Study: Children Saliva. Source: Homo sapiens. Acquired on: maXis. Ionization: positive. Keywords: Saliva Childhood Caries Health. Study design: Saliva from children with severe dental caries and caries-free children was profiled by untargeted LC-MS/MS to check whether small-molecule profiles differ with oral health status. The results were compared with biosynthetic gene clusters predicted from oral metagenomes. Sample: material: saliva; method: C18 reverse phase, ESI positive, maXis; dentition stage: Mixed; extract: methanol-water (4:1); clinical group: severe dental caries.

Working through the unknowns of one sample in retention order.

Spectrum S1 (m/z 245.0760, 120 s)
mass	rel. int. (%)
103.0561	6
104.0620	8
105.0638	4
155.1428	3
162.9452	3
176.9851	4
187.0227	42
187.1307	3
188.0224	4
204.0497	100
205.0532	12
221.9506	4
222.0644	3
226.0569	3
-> Tentatively 4-(2-Aminoethyl)benzenesulfonyl fluoride, NCCc1ccc(S(=O)(=O)F)cc1 or a related isomer (C8H10FNO2S, [M+CH3CN+H]+). Another ion of the same compound would help confirm this.
Assigned peaks: m/z 103.0561 C5H8FO+; m/z 187.0227 C8H8FO2S+; m/z 204.0497 C8H11FNO2S+

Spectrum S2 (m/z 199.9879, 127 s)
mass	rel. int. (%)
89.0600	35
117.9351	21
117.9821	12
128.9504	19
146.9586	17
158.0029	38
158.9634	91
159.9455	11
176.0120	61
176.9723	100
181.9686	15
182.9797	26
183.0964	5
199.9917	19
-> Likely inorganic or metal-containing ion. A better scan would help confirm this.

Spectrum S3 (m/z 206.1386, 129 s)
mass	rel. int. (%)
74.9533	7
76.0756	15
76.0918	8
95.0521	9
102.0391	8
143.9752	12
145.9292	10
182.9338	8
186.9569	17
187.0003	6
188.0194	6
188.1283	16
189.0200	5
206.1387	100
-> Tentative composition C9H20NO4+.

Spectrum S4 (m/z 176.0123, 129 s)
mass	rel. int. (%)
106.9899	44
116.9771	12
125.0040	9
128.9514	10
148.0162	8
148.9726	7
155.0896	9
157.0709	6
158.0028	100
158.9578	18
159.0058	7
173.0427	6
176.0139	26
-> Likely iron adduct ion: FeC5H12O3+. A better scan would help confirm this.

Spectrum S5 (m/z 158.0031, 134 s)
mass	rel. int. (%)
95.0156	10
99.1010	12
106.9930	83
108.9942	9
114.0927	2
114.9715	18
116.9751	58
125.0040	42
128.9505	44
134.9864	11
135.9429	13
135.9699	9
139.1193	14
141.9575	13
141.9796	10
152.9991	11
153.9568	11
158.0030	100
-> Likely inorganic or metal-containing ion. A better scan would help confirm this.

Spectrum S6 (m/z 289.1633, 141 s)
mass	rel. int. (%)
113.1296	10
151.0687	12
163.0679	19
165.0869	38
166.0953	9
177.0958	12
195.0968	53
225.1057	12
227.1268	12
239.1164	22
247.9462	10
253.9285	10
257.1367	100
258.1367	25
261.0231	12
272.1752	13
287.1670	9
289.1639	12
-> Tentatively COCN(CO)c1nc(N)nc(N(COC)COC)n1 (C10H20N6O4, [M+H]+). A better scan would help confirm this.
Candidates for C10H20N6O4 [M+H]+, with the chance of each: COCN(CO)c1nc(N)nc(N(COC)COC)n1, p=0.67; other, p=0.33
Assigned peaks: m/z 165.0869 C5H13N2O4+; m/z 257.1367 C9H17N6O3+; m/z 289.1639 precursor

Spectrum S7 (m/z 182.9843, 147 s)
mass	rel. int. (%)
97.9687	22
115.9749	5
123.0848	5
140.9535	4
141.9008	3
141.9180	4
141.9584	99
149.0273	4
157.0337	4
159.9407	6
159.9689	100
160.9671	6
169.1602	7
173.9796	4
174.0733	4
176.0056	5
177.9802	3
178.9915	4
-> Likely inorganic or metal-containing ion.

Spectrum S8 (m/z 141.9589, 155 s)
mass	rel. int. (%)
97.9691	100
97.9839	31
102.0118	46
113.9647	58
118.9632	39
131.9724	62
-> Likely inorganic or metal-containing ion.

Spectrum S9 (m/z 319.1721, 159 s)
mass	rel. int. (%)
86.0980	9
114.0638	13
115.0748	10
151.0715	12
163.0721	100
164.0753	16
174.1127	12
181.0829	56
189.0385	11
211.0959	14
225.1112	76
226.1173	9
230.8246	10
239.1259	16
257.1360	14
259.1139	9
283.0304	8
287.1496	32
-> Likely formula C11H22N6O5 ([M+H]+, ion C11H23N6O5+). A better scan would help confirm this.
Candidates for C11H22N6O5 [M+H]+, with the chance of each: COCN(CO)c1nc(NCO)nc(N(COC)COC)n1, p=0.28; COCNc1nc(N(CO)COC)nc(N(CO)COC)n1, p=0.17; other, p=0.55
Assigned peaks: m/z 115.0748 C6H11O2+; m/z 174.1127 C8H16NO3+; m/z 181.0829 C5H13N2O5+; m/z 189.0385 C5H7N3O5+•; m/z 211.0959 C9H13N3O3+•; m/z 225.1112 C10H15N3O3+•; m/z 239.1259 C9H15N6O2+; m/z 257.1360 C9H17N6O3+; m/z 259.1139 C8H15N6O4+

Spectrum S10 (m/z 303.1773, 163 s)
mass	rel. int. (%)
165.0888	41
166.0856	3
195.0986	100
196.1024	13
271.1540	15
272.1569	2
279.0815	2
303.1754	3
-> Tentative composition C11H23N6O4+. A better scan would help confirm this.

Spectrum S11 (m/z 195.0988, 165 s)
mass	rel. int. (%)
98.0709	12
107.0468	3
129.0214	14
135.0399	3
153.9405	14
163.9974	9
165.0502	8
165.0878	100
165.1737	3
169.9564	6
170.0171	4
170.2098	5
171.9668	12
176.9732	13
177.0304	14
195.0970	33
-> Likely formula C9H16O3 ([M+Na]+, ion C9H16NaO3+). A better scan would help confirm this.
Assigned peaks: m/z 165.0878 C8H14NaO2+; m/z 195.0970 precursor

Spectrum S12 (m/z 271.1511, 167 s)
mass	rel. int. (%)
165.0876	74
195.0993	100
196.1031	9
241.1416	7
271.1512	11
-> Tentative composition C10H19N6O3+. Another ion of the same compound would help confirm this.
Assigned peaks: m/z 165.0876 C6H9N6+; m/z 195.0993 C7H11N6O+; m/z 241.1416 C9H17N6O2+; m/z 271.1512 precursor

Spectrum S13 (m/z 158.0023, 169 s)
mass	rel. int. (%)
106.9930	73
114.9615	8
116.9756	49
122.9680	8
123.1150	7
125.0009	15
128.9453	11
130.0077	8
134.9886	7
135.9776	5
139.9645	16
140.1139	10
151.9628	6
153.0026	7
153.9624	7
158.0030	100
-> Likely inorganic or metal-containing ion. A better scan would help confirm this.

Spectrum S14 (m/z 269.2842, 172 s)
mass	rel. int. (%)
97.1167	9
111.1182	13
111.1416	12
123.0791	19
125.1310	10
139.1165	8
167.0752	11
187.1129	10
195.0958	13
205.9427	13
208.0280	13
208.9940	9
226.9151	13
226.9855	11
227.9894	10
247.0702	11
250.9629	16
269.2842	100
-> Tentative composition C18H37O+.

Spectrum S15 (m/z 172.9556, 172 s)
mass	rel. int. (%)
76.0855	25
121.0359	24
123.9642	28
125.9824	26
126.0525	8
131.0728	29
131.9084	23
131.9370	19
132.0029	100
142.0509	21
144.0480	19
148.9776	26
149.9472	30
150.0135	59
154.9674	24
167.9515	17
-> Likely inorganic or metal-containing ion. A better scan would help confirm this.

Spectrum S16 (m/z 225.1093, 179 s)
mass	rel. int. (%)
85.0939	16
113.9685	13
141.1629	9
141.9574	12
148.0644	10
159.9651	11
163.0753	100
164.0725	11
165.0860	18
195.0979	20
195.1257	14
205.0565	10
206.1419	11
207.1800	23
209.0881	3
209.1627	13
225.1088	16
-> Composition C10H18NaO4+; not identified further. A better scan would help confirm this. Some main peaks are unassigned, so the spectrum may be mixed.

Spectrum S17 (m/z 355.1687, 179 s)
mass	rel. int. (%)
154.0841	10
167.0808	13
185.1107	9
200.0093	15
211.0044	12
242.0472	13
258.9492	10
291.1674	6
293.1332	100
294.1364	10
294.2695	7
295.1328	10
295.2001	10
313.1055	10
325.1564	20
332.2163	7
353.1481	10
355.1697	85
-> Tentative composition C12H24N6NaO5+. Another ion of the same compound would help confirm this.
Assigned peaks: m/z 154.0841 C6H13NNaO2+; m/z 167.0808 C8H11N2O2+; m/z 291.1674 C11H23N4O5+; m/z 293.1332 C10H18N6NaO3+; m/z 355.1697 precursor

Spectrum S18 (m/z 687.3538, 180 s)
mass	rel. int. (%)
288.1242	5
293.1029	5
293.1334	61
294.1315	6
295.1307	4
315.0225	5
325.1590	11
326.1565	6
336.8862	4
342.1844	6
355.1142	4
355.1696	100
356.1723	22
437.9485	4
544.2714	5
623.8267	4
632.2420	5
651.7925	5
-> Likely formula C12H24N6O5 ([2M+Na]+, ion C24H48N12NaO10+). Another ion of the same compound would help confirm this.

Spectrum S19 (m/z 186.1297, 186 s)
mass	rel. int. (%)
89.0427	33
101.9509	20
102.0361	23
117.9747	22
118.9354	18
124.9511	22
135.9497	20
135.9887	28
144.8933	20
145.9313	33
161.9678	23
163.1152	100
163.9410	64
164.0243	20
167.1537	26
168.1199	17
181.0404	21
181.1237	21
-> Neutral losses: H2O to 168.1199. No confident formula. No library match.

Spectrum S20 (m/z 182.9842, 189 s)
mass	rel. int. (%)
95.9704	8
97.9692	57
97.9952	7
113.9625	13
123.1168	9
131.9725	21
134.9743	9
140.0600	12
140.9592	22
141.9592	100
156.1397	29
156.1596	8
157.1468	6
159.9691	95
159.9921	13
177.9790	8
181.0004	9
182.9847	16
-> Likely inorganic or metal-containing ion.

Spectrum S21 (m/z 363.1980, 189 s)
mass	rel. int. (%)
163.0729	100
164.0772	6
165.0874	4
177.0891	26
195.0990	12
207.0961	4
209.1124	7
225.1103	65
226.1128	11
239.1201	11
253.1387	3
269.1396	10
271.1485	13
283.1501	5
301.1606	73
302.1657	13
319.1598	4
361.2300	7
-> Likely formula C13H26N6O6 ([M+H]+, ion C13H27N6O6+).
Candidates for C13H26N6O6 [M+H]+, with the chance of each: COCN(CO)c1nc(N(CO)COC)nc(N(COC)COC)n1, p=0.51; COCN(COC)c1nc(N(CO)CO)nc(N(COC)COC)n1, p=0.08; other, p=0.41
Assigned peaks: m/z 163.0729 C6H7N6+; m/z 177.0891 C7H9N6+; m/z 195.0990 C7H11N6O+; m/z 209.1124 C7H17N2O5+; m/z 225.1103 C10H15N3O3+•; m/z 283.1501 C11H19N6O3+; m/z 301.1606 C11H21N6O4+; m/z 319.1598 C12H23N4O6+

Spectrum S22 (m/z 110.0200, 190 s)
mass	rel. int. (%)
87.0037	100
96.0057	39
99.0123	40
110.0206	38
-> Likely magnesium adduct ion: MgC2H7O2Na+. A better scan would help confirm this.

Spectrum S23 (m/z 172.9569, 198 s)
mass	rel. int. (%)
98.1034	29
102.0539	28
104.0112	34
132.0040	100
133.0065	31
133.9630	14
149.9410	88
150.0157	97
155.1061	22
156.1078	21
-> Likely inorganic or metal-containing ion. A better scan would help confirm this.

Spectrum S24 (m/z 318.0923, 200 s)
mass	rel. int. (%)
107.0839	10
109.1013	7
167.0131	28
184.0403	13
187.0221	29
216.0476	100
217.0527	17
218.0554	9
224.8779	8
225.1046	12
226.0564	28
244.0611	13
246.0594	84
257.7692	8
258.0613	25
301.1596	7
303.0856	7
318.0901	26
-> Tentative composition C10H11F3N7O2+.
Candidates for C10H10F3N7O2 [M+H]+, with the chance of each: NC(=O)NC(=O)CCNc1ccc2nnc(C(F)(F)F)n2n1, p=0.20; other, p=0.80
Assigned peaks: m/z 184.0403 C6H5FN4O2+•; m/z 187.0221 C6H2F3N4+; m/z 216.0476 C7H5F3N5+; m/z 246.0594 C8H7F3N5O+; m/z 258.0613 C9H7F3N5O+; m/z 318.0901 precursor

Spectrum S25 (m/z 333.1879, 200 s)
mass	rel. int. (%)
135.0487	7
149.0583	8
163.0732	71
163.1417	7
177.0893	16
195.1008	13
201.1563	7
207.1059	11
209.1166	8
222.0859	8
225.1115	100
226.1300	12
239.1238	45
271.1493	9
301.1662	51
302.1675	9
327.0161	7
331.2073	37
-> Tentatively COCNc1nc(N(CO)COC)nc(N(COC)COC)n1 or a related isomer (C12H24N6O5, [M+H]+).
Candidates for C12H24N6O5 [M+H]+, with the chance of each: COCN(COC)c1nc(NCO)nc(N(COC)COC)n1, p=0.28; COCNc1nc(N(CO)COC)nc(N(COC)COC)n1, p=0.24; COCN(C)c1nc(N(CO)COC)nc(N(CO)COC)n1, p=0.10; other, p=0.38
Assigned peaks: m/z 163.0732 C6H7N6+; m/z 222.0859 C10H12N3O3+; m/z 225.1115 C10H15N3O3+•; m/z 226.1300 C9H16N5O2+; m/z 239.1238 C9H15N6O2+; m/z 271.1493 C10H19N6O3+
